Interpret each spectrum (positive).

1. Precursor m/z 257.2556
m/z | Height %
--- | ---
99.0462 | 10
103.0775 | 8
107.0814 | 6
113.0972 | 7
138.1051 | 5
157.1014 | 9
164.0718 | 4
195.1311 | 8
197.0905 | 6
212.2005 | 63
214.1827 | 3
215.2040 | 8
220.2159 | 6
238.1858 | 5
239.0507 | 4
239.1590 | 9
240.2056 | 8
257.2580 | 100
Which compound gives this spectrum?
No confident match or formula. It comes off at 254 s.

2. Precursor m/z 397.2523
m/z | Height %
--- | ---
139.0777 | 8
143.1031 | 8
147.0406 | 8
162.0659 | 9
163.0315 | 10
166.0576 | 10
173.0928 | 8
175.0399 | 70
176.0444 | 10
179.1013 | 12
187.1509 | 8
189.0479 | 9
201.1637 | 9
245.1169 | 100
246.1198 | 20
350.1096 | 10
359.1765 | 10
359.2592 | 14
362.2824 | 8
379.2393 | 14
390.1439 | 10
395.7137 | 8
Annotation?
Ion formula probably C20H38NaO6+. This ion alone may not settle the call. It comes off at 255 s.

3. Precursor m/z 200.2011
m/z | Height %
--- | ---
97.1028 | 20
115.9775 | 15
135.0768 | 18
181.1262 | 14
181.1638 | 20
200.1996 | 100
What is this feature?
Ion formula probably C12H26NO+. It comes off at 255 s.

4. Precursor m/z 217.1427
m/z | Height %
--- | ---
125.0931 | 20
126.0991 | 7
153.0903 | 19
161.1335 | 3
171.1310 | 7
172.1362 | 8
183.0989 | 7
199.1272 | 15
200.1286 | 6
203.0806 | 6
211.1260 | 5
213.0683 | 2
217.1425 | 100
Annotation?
Ion formula probably C11H21O4+. It comes off at 258 s.

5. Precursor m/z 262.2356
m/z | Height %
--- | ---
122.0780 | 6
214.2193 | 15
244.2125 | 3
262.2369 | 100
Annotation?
Ion formula probably C14H32NO3+. A better scan would help confirm this. It comes off at 260 s.

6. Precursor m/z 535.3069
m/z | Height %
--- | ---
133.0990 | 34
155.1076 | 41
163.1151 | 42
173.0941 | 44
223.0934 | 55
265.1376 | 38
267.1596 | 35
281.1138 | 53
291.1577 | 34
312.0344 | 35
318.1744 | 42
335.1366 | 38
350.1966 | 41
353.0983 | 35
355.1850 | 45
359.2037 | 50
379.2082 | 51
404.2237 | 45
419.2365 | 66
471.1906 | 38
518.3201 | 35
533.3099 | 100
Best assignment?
Ion formula probably C24H48NaO11+. This ion alone may not settle the call. It comes off at 260 s.

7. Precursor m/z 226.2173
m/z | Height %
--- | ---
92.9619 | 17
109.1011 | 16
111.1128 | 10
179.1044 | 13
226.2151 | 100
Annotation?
Ion formula probably C14H28NO+. A better scan would help confirm this. It comes off at 262 s.

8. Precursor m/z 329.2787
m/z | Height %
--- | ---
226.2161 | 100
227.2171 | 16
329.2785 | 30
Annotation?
C18H37N2O3+; most likely C18H36N2O3 as [M+H]+. No structure assigned. A better scan would help confirm this. It comes off at 262 s.
Assigned peaks: m/z 226.2161 C14H28NO+ | m/z 329.2785 C18H37N2O3+ precursor

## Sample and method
Organism: Homo sapiens
Acquired on: maXis
Preparation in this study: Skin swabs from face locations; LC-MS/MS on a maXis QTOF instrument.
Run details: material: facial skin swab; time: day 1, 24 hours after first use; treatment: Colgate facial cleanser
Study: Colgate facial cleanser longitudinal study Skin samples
